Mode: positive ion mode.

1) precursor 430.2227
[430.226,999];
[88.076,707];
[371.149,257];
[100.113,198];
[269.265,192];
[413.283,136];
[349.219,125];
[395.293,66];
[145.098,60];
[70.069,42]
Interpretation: Precursor loses C3H9N to 371.149. Fragments with one fitting formula: 100.113 C6H14N+, 88.076 C4H10NO+. Elutes at 1.0 min.

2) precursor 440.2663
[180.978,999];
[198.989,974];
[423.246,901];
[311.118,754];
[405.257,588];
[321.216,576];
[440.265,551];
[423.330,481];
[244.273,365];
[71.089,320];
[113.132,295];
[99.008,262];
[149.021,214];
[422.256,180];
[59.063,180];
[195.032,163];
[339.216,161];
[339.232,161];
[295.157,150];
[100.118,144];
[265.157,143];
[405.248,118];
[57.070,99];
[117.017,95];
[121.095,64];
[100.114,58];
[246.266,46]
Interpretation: Ion formula C20H42NO7S+; adduct and structure open. Elutes at 1.0 min.

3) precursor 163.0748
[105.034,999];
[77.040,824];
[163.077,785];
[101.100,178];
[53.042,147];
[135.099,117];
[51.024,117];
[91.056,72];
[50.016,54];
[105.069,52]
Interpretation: Best ion formula, uncertain: C10H11O2+. Possibly formed in the source. Elutes at 1.0 min.

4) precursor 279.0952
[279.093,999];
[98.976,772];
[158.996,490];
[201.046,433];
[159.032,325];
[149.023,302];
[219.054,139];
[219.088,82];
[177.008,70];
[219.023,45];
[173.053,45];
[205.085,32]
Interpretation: Ion formula C18H16OP+; adduct and structure open. Some main peaks are unassigned, so the spectrum may be mixed. Elutes at 1.0 min.

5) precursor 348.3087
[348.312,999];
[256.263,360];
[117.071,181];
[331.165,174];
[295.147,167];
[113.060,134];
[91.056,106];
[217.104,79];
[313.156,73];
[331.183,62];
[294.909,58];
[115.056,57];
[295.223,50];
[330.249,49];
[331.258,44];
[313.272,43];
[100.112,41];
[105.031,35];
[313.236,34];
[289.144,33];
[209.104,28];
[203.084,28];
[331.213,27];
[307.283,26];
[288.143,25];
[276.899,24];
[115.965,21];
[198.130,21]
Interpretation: Precursor loses H2O + NH3 to 313.272. Fragments with one fitting formula: 117.071 C9H9+, 113.060 C6H9O2+, 100.112 C6H14N+. Elutes at 1.1 min.

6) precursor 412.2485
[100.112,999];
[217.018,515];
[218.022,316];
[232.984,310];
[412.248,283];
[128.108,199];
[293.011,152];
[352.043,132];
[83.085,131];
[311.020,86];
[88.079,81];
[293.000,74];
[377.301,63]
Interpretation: Fragments with one fitting formula: 128.108 C7H14NO+, 100.112 C6H14N+, 83.085 C6H11+. Elutes at 1.1 min.

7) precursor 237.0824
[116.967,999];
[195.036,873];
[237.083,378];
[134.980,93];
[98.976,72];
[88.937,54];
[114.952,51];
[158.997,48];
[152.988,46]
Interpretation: Probably not a sample metabolite as such: calcium adduct ion, CaC8H21O3S+. Elutes at 1.1 min.

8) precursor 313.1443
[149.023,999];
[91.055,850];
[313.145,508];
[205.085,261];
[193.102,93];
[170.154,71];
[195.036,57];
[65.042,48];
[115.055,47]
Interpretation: Likely Benzyl butyl phthalate, CCCCOC(=O)c1ccccc1C(=O)OCc1ccccc1 or a close isomer (C19H20O4, [M+H]+). Elutes at 1.1 min.
Ranked candidates for C19H20O4 [M+H]+: 0.44 Benzyl butyl phthalate, CCCCOC(=O)c1ccccc1C(=O)OCc1ccccc1; 0.56 something else
Peak assignments: 313.145 = C19H21O4+ (precursor); 205.085 = C12H13O3+; 193.102 = C15H13+; 149.023 = C8H5O3+; 115.055 = C9H7+; 91.055 = C7H7+

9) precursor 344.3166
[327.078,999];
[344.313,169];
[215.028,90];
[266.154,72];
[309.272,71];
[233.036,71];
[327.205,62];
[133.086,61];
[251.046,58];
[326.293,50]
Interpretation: Best ion formula, uncertain: C20H42NO3+. The call may need more than this one scan. Some main peaks are unassigned, so the spectrum may be mixed. Elutes at 1.1 min.

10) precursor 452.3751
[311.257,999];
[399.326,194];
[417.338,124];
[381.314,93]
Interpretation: Formula candidates: C27H50NO4+, score 0.64. Assuming C27H50NO4+: assigned ions: 417.338 C27H45O3+, 399.326 C27H43O2+, 381.314 C27H41O+, 311.257 C19H35O3+. Precursor loses H2O + NH3 to 417.338. Elutes at 1.1 min.

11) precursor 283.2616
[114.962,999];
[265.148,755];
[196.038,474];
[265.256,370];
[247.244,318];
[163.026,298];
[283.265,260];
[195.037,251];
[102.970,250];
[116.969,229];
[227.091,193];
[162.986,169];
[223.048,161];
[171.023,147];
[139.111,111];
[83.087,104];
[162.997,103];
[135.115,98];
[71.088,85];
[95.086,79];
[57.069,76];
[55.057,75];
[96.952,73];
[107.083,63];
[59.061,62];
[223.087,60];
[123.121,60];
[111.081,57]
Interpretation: Ion formula C18H35O2+; adduct and structure open. Some main peaks are unassigned, so the spectrum may be mixed. Elutes at 1.1 min.

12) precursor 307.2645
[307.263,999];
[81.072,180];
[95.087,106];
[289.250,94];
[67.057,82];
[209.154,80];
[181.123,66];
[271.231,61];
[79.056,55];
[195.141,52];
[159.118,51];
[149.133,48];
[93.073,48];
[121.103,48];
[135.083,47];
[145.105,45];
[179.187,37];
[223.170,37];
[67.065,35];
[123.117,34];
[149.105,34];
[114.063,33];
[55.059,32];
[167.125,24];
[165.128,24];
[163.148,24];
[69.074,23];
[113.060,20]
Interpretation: Ion formula C20H35O2+; adduct and structure open. Elutes at 1.1 min.

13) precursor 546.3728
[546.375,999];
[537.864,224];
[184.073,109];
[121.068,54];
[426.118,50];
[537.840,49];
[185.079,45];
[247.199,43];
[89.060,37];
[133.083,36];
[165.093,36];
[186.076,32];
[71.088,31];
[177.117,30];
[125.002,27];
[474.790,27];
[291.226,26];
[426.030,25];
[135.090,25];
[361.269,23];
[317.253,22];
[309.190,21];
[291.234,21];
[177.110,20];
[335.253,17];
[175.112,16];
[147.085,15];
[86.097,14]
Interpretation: Fragments with one fitting formula: 89.060 C4H9O2+, 86.097 C5H12N+. Elutes at 1.2 min.

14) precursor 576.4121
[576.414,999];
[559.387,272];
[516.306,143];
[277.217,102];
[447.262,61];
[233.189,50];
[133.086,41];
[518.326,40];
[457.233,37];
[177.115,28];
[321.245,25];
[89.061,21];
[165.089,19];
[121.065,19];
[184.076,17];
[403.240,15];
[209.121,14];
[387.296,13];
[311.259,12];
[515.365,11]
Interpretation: C30H58NO9+; most likely C30H54O9 as [M+NH4]+. No structure assigned. This scan alone may not settle the call. Elutes at 1.2 min.
Ranked candidates for C30H54O9 [M+NH4]+: 0.48 Anapoe-X-114, CC(C)(C)CC(C)(C)c1ccc(OCCOCCOCCOCCOCCOCCOCCOCCO)cc1; 0.04 CCCCCCCCc1ccc(OCCOCCOCCOCCOCCOCCOCCOCCO)cc1; 0.48 something else
Peak assignments: 576.414 = C30H58NO9+ (precursor); 559.387 = C30H55O9+ loss of NH3; 447.262 = C22H39O9+; 311.259 = C19H35O3+; 277.217 = C18H29O2+; 233.189 = C16H25O+; 184.076 = C12H10NO+; 177.115 = C11H15NO+•; 133.086 = C6H13O3+; 121.065 = C8H9O+; 89.061 = C4H9O2+

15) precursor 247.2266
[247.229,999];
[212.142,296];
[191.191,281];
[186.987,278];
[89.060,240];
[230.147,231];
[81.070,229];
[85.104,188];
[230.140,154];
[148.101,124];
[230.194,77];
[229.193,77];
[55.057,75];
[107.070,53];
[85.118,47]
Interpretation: Best ion formula, uncertain: C14H31O3+. This scan alone may not settle the call. Elutes at 1.2 min.

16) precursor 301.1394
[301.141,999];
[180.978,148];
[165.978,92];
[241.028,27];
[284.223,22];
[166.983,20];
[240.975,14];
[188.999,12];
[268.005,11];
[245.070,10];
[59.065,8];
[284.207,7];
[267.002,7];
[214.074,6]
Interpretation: Best ion formula, uncertain: C16H22NaO4+. Elutes at 1.2 min.

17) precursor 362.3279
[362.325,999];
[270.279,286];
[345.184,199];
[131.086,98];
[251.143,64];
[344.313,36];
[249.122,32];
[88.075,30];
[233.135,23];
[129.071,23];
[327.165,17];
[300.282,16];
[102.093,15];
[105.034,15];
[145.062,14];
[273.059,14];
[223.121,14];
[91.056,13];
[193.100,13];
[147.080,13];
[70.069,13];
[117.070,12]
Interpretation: Best ion formula, uncertain: C20H44NO4+. This scan alone may not settle the call. Elutes at 1.2 min.
Peak assignments: 362.325 = C20H44NO4+ (precursor); 270.279 = C17H36NO+ loss of C3H8O3; 131.086 = C10H11+; 117.070 = C9H9+; 88.075 = C4H10NO+

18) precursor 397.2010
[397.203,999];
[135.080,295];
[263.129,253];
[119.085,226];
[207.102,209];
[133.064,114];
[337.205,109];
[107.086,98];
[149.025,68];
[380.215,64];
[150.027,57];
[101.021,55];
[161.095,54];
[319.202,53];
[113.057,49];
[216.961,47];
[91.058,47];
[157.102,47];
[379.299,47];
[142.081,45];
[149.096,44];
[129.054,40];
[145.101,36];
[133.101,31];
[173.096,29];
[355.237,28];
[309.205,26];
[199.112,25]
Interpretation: Best ion formula, uncertain: C24H29O5+. Elutes at 1.2 min.
Ranked candidates for C24H30O6 [M+H-H2O]+: 0.10 Dimethyldibenzylidene sorbitol, Cc1ccc(C2OC3COC(c4ccc(C)c(C)c4)OC3C(C(O)CO)O2)cc1C; 0.03 Cc1cc(C)cc(C2OC3COC(c4cc(C)cc(C)c4)OC3C(C(O)CO)O2)c1; 0.87 something else
Peak assignments: 397.203 = C24H29O5+ (precursor); 263.129 = C15H19O4+; 207.102 = C12H15O3+; 199.112 = C14H15O+; 173.096 = C12H13O+; 161.095 = C11H13O+; 149.096 = C10H13O+; 145.101 = C11H13+; 135.080 = C9H11O+; 133.101 = C10H13+; 133.064 = C9H9O+; 129.054 = C6H9O3+; 119.085 = C9H11+; 107.086 = C8H11+

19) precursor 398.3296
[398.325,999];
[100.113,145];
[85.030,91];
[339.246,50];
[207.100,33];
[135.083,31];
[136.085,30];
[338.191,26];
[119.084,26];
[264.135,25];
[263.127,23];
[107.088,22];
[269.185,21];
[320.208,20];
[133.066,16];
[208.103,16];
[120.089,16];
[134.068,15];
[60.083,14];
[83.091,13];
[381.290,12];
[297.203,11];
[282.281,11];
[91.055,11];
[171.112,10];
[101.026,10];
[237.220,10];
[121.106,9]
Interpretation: Fragments with one fitting formula: 100.113 C6H14N+. Elutes at 1.2 min.

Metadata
Organism: Homo sapiens
Material: cultured liver cells
Method: positive mode QTOF
Strain: Huh-7
Title: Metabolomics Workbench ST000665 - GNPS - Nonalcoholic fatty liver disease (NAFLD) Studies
Keywords: Metabolomics Workbench, ST000665, MS analysis
